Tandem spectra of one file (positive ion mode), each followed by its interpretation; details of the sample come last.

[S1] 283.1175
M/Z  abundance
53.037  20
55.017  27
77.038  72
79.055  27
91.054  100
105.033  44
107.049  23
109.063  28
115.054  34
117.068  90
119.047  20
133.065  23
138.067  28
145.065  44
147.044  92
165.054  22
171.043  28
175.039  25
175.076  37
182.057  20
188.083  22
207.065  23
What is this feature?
Likely formula C14H18O6 ([M+H]+, ion C14H19O6+). Confidence 0.86. RT = 7.0 min.
Fragment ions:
207.065 C11H11O4+ (loss of C3H8O2)
188.083 C12H12O2+•
182.057 C9H10O4+•
175.076 C11H11O2+ (loss of C3H8O4)
171.043 C11H7O2+ (loss of C3H12O4)
165.054 C9H9O3+ (loss of C5H10O3)
147.044 C9H7O2+ (loss of C5H12O4)
145.065 C10H9O+ (loss of C4H10O5)
138.067 C8H10O2+•
133.065 C9H9O+ (loss of C5H10O5)
115.054 C9H7+ (loss of C5H12O6)
107.049 C7H7O+ (loss of C7H12O5)
105.033 C7H5O+ (loss of C7H14O5)
91.054 C7H7+ (loss of C7H12O6)
79.055 C6H7+
77.038 C6H5+
55.017 C3H3O+

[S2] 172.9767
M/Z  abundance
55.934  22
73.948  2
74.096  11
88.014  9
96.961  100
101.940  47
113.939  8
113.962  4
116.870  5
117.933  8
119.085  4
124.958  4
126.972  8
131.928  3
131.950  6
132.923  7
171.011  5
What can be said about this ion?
Likely inorganic or metal-containing ion. Confidence 0.80. RT = 7.0 min

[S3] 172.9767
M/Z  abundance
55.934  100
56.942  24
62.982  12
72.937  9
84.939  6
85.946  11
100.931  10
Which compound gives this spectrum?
Likely inorganic or metal-containing ion. Confidence 0.80. RT = 7.0 min

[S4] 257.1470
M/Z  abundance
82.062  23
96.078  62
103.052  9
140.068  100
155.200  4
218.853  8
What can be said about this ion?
Ion formula probably C10H22N2NaO4+. Class: Carboxylic acids and derivatives. Confidence 0.86. RT = 7.0 min.
Fragment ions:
140.068 C5H11NNaO2+ (loss of C5H11NO2)
96.078 C4H11NNa+ (loss of C6H11NO4)
82.062 C3H9NNa+ (loss of C7H13NO4)

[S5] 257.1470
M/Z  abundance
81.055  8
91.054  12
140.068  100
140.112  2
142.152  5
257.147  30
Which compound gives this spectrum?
Ion formula probably C10H22N2NaO4+. Class: Carboxylic acids and derivatives. Confidence 0.81. RT = 7.0 min.
Fragment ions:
257.147 precursor
140.068 C5H11NNaO2+ (loss of C5H11NO2)
91.054 C7H7+ (loss of C3H15N2NaO4)

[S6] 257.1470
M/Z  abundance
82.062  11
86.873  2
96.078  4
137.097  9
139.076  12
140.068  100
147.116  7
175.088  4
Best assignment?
Ion formula probably C10H22N2NaO4+. Class: Carboxylic acids and derivatives. Confidence 0.84. RT = 7.0 min.
Fragment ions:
140.068 C5H11NNaO2+ (loss of C5H11NO2)
82.062 C3H9NNa+ (loss of C7H13NO4)

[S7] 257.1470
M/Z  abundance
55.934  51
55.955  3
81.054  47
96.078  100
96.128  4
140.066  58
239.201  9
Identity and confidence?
Ion formula probably C10H22N2NaO4+. A better scan would help confirm this. Confidence 0.83. RT = 7.0 min.
Fragment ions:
96.078 C4H11NNa+ (loss of C6H11NO4)

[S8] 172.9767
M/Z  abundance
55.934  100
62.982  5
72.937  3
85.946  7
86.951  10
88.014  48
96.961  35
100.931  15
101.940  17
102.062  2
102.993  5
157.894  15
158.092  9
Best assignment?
Likely inorganic or metal-containing ion. Confidence 0.80. RT = 7.0 min

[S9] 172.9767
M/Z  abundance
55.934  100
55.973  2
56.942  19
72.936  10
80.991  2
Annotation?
Likely inorganic or metal-containing ion. Confidence 0.80. RT = 7.0 min

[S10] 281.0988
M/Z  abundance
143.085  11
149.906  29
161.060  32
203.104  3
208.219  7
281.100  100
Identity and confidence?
Ion formula probably C12H18NaO6+. A better scan would help confirm this. Confidence 0.74. RT = 7.0 min.
Fragment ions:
281.100 precursor
203.104 C11H16NaO2+ (loss of CH2O4)
161.060 C10H9O2+ (loss of C2H9NaO4)
143.085 C11H11+ (loss of CH7NaO6)

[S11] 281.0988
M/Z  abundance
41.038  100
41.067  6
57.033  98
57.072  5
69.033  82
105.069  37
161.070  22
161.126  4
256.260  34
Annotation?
Ion formula probably C12H18NaO6+. A better scan would help confirm this. Confidence 0.74. RT = 7.1 min.
Fragment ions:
105.069 C8H9+ (loss of C4H9NaO6)
69.033 C4H5O+
57.033 C3H5O+
41.038 C3H5+

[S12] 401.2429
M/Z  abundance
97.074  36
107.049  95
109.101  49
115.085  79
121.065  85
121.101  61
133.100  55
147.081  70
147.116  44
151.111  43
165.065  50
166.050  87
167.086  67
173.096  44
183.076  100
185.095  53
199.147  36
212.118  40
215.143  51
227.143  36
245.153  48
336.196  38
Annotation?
Ion formula probably C23H33N2O4+. A better scan would help confirm this. Confidence 0.81. RT = 7.1 min.
Fragment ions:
336.196 C22H26NO2+ (loss of CH7NO2)
245.153 C16H21O2+ (loss of C7H12N2O2)
227.143 C16H19O+ (loss of C7H14N2O3)
215.143 C15H19O+ (loss of C8H14N2O3)
212.118 C15H16O+•
199.147 C15H19+
185.095 C13H13O+
183.076 C8H11N2O3+
173.096 C12H13O+
167.086 C13H11+
166.050 C8H8NO3+
165.065 C8H9N2O2+
151.111 C10H15O+
147.116 C11H15+
147.081 C10H11O+
121.101 C9H13+
121.065 C8H9O+
115.085 C5H11N2O+
109.101 C8H13+
107.049 C7H7O+

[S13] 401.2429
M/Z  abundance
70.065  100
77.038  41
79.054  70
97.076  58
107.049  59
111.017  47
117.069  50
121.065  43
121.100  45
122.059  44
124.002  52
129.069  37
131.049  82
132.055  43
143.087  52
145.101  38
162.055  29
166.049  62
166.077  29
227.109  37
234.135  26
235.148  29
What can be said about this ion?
Ion formula probably C23H33N2O4+. A better scan would help confirm this. Confidence 0.77. RT = 7.1 min.
Fragment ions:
235.148 C18H19+ (loss of C5H14N2O4)
234.135 C13H18N2O2+•
166.077 C13H10+•
166.049 C8H8NO3+
162.055 C9H8NO2+
145.101 C11H13+
131.049 C9H7O+
129.069 C10H9+
121.100 C9H13+
121.065 C8H9O+
117.069 C9H9+
107.049 C7H7O+
97.076 C5H9N2+
79.054 C6H7+
77.038 C6H5+
70.065 C4H8N+

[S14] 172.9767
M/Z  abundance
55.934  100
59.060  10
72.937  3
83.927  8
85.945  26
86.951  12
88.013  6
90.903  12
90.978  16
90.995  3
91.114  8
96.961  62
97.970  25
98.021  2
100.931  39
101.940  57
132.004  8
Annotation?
Likely inorganic or metal-containing ion. Confidence 0.80. RT = 7.1 min

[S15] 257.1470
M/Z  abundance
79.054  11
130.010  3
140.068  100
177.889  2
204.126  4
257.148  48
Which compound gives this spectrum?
Ion formula probably C10H22N2NaO4+. Class: Carboxylic acids and derivatives. Confidence 0.74. RT = 7.1 min.
Fragment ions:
257.148 precursor
140.068 C5H11NNaO2+ (loss of C5H11NO2)
79.054 C6H7+ (loss of C4H15N2NaO4)

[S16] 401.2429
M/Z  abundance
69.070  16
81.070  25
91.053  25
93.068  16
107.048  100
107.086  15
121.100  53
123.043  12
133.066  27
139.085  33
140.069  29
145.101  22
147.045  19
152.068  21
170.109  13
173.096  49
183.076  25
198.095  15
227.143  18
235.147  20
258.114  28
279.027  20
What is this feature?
Ion formula probably C23H33N2O4+. Confidence 0.59. RT = 7.1 min.
Fragment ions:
235.147 C18H19+ (loss of C5H14N2O4)
227.143 C16H19O+ (loss of C7H14N2O3)
183.076 C8H11N2O3+
173.096 C12H13O+
170.109 C13H14+•
147.045 C9H7O2+
145.101 C11H13+
139.085 C7H11N2O+
107.048 C7H7O+
81.070 C6H9+
69.070 C5H9+

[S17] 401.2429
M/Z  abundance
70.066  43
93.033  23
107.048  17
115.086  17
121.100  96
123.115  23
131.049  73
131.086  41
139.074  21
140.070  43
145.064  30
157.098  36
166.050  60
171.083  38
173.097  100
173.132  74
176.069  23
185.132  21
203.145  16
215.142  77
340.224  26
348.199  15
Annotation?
Ion formula probably C23H33N2O4+. Confidence 0.53. RT = 7.1 min.
Fragment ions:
215.142 C15H19O+ (loss of C8H14N2O3)
185.132 C14H17+
173.132 C13H17+
166.050 C8H8NO3+
145.064 C10H9O+
140.070 C7H10NO2+
131.086 C10H11+
131.049 C9H7O+
115.086 C5H11N2O+
107.048 C7H7O+
93.033 C6H5O+

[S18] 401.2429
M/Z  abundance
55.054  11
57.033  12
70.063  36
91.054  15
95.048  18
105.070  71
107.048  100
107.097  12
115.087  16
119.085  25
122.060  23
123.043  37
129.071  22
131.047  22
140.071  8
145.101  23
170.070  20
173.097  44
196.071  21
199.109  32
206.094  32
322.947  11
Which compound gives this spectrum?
Ion formula probably C23H33N2O4+. Confidence 0.57. RT = 7.1 min.
Fragment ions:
206.094 C12H14O3+•
173.097 C12H13O+
145.101 C11H13+
140.071 C7H10NO2+
122.060 C7H8NO+
119.085 C9H11+
115.087 C5H11N2O+
107.048 C7H7O+
105.070 C8H9+
95.048 C6H7O+
91.054 C7H7+
57.033 C3H5O+
55.054 C4H7+

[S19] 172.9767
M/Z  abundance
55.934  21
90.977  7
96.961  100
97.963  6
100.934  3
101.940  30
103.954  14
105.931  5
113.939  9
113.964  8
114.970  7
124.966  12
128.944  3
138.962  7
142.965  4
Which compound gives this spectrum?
Likely inorganic or metal-containing ion. Confidence 0.80. RT = 7.2 min

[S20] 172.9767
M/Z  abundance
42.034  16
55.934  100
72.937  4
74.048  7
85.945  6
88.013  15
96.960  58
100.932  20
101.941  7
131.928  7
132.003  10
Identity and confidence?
Likely inorganic or metal-containing ion. Confidence 0.80. RT = 7.2 min

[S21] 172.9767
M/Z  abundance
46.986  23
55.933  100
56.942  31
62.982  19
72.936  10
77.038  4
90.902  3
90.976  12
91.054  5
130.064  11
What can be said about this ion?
Likely inorganic or metal-containing ion. Confidence 0.80. RT = 7.2 min

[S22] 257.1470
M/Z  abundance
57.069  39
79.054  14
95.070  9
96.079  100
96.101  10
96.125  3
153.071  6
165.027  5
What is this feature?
Ion formula C10H22N2NaO4+; adduct and structure open. A better scan would help confirm this. Confidence 0.97. RT = 7.2 min.
Ranked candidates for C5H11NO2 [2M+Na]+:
Diethylcarbamic acid, CCN(CC)C(=O)O (0.17)
something else (0.83)
Fragment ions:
96.079 C4H11NNa+ (loss of C6H11NO4)
79.054 C6H7+ (loss of C4H15N2NaO4)
57.069 C4H9+

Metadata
Organism: Aspergillus section Flavi
Instrument: Agilent Quadrupole Time-of-Flight LC/MS
Preparation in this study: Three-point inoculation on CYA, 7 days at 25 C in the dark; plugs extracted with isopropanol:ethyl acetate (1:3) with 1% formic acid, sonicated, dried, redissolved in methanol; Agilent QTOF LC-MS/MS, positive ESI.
Time: 7 days
Material: agar culture plugs
Medium: Czapek yeast agar (CYA)
Extract: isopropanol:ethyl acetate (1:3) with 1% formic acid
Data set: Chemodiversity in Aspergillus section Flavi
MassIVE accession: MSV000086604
